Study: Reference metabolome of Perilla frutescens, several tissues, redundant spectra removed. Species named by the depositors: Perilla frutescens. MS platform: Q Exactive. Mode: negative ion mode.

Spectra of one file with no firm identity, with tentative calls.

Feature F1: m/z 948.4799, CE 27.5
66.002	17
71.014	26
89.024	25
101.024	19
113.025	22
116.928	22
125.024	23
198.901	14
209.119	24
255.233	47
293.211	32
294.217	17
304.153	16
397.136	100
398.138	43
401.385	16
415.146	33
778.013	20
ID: Fragments with one fitting formula: 113.025 C5H5O3-, 101.024 C4H5O3-, 89.024 C3H5O3-, 71.014 C3H3O2-. Commonly read as 113.025 (hexuronic acid or hexose fragment), 89.024 (lactate), though other structures fit.

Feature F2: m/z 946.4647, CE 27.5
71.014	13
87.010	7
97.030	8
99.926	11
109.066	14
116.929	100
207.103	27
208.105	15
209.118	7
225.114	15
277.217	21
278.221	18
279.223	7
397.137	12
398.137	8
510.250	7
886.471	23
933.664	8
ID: Fragments with one fitting formula: 109.066 C7H9O-, 97.030 C5H5O2-, 71.014 C3H3O2-.

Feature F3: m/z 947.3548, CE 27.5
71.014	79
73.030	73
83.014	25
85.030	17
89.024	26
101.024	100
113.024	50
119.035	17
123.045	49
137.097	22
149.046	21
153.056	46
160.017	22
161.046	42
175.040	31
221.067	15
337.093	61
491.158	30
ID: Fragments with one fitting formula: 153.056 C8H9O3-, 149.046 C5H9O5-, 137.097 C9H13O-, 123.045 C7H7O2-, 119.035 C4H7O4-, 113.024 C5H5O3-, 101.024 C4H5O3-, 89.024 C3H5O3-, 85.030 C4H5O2-, 83.014 C4H3O2-, 73.030 C3H5O2-, 71.014 C3H3O2-. Commonly read as 113.024 (hexuronic acid or hexose fragment), 89.024 (lactate), though other structures fit.

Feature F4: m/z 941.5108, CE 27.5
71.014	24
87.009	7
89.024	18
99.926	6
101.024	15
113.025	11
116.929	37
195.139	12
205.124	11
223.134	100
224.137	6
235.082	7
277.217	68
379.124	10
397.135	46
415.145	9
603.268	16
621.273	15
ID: Fragments with one fitting formula: 113.025 C5H5O3-, 101.024 C4H5O3-, 89.024 C3H5O3-, 87.009 C3H3O3-, 71.014 C3H3O2-. Commonly read as 89.024 (lactate), though other structures fit.

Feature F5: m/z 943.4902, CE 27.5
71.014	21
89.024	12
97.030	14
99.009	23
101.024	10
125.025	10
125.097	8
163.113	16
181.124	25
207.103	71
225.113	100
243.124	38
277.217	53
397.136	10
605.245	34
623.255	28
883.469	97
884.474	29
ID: Tentative composition C47H75O19-.
Peak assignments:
  71.014 C3H3O2-
  89.024 C3H5O3-
  97.030 C5H5O2-
  99.009 C4H3O3-
  101.024 C4H5O3-
  125.025 C6H5O3-
  125.097 C8H13O-
  163.113 C11H15O-
  181.124 C11H17O2-
  207.103 C12H15O3-
  225.113 C12H17O4-
  243.124 C12H19O5-
  277.217 C18H29O2-
  397.136 C15H25O12-
  605.245 C27H41O15-
  883.469 C45H71O17- (loss of C2H4O2)

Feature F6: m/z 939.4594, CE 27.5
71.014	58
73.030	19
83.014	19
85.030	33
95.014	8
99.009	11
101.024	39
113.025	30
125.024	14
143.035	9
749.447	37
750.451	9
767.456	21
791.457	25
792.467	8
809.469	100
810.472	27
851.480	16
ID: Tentative composition C47H71O19-.
Peak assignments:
  71.014 C3H3O2-
  73.030 C3H5O2-
  83.014 C4H3O2-
  85.030 C4H5O2-
  95.014 C5H3O2-
  99.009 C4H3O3-
  101.024 C4H5O3-
  113.025 C5H5O3-
  125.024 C6H5O3-
  143.035 C6H7O4-
  809.469 C43H69O14-
  851.480 C45H71O15- (loss of C2O4)

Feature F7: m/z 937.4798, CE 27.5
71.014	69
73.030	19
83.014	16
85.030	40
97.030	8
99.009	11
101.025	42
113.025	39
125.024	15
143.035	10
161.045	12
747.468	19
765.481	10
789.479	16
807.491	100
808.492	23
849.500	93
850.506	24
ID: Tentative composition C48H73O18-.
Peak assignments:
  71.014 C3H3O2-
  73.030 C3H5O2-
  83.014 C4H3O2-
  85.030 C4H5O2-
  97.030 C5H5O2-
  99.009 C4H3O3-
  101.025 C4H5O3-
  113.025 C5H5O3-
  125.024 C6H5O3-
  143.035 C6H7O4-
  161.045 C6H9O5-
  765.481 C42H69O12-
  789.479 C44H69O12-
  807.491 C44H71O13-

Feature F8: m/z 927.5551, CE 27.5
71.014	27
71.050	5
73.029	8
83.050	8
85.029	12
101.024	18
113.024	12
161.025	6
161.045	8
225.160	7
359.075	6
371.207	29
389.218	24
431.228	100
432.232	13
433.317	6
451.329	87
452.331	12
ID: Fragments with one fitting formula: 113.024 C5H5O3-, 101.024 C4H5O3-, 85.029 C4H5O2-, 83.050 C5H7O-, 73.029 C3H5O2-, 71.050 C4H7O-, 71.014 C3H3O2-.
